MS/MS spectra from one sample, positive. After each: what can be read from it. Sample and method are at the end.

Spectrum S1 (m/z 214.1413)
100.0761:5[C5H10NO+] 107.0695:5[C4H11O3+] 108.0810:37[C7H10N+] 109.0638:5[C7H9O+] 109.0993:5[C8H13+] 110.0596:6[C6H8NO+] 110.0869:4 112.0743:20[C6H10NO+] 121.1032:6 126.0928:8[C7H12NO+] 126.1278:32[C8H16N+] 136.1068:4 150.1276:59[C10H16N+] 151.1311:8 154.1156:4 168.1386:100[C10H18NO+] 169.0863:4[C9H13O3+] 169.1398:8 172.1333:13[C9H18NO2+] 214.1416:12[C11H20NO3+ (precursor)]
Call: [M+H]+ of C11H19NO3; a weak lead is 4-methyl-2-[[(Z)-4-oxopent-2-en-2-yl]amino]pentanoic acid, CC(=O)C=C(C)NC(CC(C)C)C(=O)O or something close to it. Class: Carboxylic acids and derivatives. tR 638 s.
Possible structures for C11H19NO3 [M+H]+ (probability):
- 4-methyl-2-[[(Z)-4-oxopent-2-en-2-yl]amino]pentanoic acid, CC(=O)C=C(C)NC(CC(C)C)C(=O)O: 0.51
- 2-acetamido-3-propylhex-2-enoic acid, CCCC(CCC)=C(NC(C)=O)C(=O)O: 0.06
- N-methyl-N-[(3R)-5-methyl-2-oxohexan-3-yl]-2-oxopropanamide, CC(=O)C(=O)N(C)C(CC(C)C)C(C)=O: 0.04
- something else: 0.39

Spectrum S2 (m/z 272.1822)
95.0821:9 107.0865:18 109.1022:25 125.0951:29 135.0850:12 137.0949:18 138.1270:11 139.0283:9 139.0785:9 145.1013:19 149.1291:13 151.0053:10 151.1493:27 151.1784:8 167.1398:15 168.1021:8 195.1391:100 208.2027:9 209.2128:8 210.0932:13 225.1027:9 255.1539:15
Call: Precursor loses NH3 to 255.1539. Small ions: 151.1493 C11H19+, 109.1022 C8H13+, 107.0865 C8H11+. tR 627 s.

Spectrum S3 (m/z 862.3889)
166.0878:10[C9H12NO2+] 169.1338:19[C9H17N2O+] 197.1293:20[C10H17N2O2+] 209.0922:8[C10H13N2O3+] 263.1383:100[C14H19N2O3+] 264.1415:18 298.1744:15 326.1709:54 327.1696:7 372.1586:35 373.1555:12 374.1690:6 392.1838:17 443.2319:17 444.2254:6 471.2276:23 472.2262:15 588.3007:14 590.3106:5 592.2891:5 600.2664:26 601.2808:5
Call: Likely formula C43H55N7O12 ([M+H]+, ion C43H56N7O12+). tR 585 s.

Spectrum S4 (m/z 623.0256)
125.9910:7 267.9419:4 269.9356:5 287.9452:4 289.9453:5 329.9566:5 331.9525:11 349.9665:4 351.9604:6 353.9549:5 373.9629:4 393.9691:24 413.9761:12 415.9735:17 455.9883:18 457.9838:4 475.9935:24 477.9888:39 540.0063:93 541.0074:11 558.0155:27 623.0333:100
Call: Likely inorganic or metal-containing ion. tR 610 s.

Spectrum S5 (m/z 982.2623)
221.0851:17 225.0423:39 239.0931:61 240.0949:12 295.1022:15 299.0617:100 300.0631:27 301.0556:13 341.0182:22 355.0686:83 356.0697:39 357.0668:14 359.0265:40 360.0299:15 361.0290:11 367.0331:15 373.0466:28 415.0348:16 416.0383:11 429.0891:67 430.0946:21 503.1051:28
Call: Likely siloxane background ion. tR 792 s.

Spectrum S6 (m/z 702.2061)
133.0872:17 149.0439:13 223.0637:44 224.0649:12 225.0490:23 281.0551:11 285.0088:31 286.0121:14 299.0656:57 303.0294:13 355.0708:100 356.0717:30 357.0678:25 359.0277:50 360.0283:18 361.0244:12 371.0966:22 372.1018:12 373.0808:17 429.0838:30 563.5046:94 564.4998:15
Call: Likely siloxane background ion. A better scan would help confirm this. tR 714 s.

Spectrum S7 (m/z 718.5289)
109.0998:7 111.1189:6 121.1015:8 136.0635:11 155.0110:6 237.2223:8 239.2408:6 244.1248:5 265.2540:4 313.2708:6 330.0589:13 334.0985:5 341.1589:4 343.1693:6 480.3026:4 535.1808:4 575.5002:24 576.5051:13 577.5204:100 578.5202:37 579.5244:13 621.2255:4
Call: Tentative formulas, best first: C42H72NO8+ (84% of fragment height). tR 614 s.

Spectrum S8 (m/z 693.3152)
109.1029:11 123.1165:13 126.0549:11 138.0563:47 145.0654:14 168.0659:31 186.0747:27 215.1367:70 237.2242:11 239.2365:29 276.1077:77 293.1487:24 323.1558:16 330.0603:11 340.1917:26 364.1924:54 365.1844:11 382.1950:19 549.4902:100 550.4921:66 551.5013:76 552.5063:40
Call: Small ions: 109.1029 C8H13+. tR 635 s.

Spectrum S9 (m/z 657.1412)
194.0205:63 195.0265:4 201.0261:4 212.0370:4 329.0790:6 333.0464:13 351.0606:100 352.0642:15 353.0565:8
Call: Tentative formulas, best first: C24H34O19P+ (97% of fragment height). tR 786 s.

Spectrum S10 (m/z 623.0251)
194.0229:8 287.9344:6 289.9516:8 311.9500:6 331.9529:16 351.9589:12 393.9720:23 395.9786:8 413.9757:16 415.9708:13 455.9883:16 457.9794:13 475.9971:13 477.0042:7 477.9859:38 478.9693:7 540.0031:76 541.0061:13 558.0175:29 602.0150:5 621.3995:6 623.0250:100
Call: Likely inorganic or metal-containing ion. A better scan would help confirm this. tR 798 s.

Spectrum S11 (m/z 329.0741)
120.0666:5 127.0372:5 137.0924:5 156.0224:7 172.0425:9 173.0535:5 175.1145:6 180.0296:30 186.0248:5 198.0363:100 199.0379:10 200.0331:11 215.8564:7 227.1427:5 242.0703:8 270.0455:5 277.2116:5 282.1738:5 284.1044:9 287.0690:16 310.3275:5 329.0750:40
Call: Precursor loses C5H7NO3 to 200.0331. Tentative formulas, best first: C14H12F3N2O4+ (66% of fragment height). tR 779 s.

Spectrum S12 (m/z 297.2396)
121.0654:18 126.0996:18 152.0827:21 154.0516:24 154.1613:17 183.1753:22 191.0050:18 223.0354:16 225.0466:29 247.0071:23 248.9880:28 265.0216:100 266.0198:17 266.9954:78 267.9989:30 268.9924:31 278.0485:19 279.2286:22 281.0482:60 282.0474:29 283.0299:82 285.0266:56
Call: Precursor loses H2O to 279.2286. tR 652 s.

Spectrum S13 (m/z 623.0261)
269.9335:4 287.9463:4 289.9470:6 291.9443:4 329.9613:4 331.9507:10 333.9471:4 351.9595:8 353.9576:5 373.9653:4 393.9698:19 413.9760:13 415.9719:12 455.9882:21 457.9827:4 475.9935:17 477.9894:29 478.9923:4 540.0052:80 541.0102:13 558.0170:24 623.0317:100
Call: Likely inorganic or metal-containing ion. tR 643 s.

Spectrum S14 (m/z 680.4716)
137.1335:7[C10H17+] 194.0105:6 219.0733:6 260.0906:6 268.2602:6 282.2831:7 297.0451:6 329.0751:11 333.0474:6 373.0460:27 377.1469:7 439.1951:26 495.2656:83[C30H40O4P+] 496.2716:9 551.2566:6 551.3316:100[C34H48O4P+] 552.3299:36[C33H47NO4P+] 553.3263:7 607.3959:82[C38H56O4P+] 608.3971:24 663.4498:26[C42H64O4P+] 664.4694:17
Call: Ion formula probably C42H67NO4P+. tR 765 s.

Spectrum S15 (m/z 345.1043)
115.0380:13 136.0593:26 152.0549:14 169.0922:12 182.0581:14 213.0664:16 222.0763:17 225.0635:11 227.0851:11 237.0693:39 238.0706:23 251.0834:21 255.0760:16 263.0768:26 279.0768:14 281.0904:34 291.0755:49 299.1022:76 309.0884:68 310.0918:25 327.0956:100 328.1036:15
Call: Precursor loses H2O to 327.0956, CH2O2 + H2O to 281.0904. Tentative formulas, best first: C17H17N2O6+ (91% of fragment height). tR 580 s.

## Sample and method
Species named by the depositors: Colostethus panamansis
Instrument: maXis
Sample metadata: setting: ventral skin; extract: ethyl acetate; medium: R2A broth
Study: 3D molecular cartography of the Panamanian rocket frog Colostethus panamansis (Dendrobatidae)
Tags: Colostethus panamansis, 3D molecular cartography, skin-associated bacteria
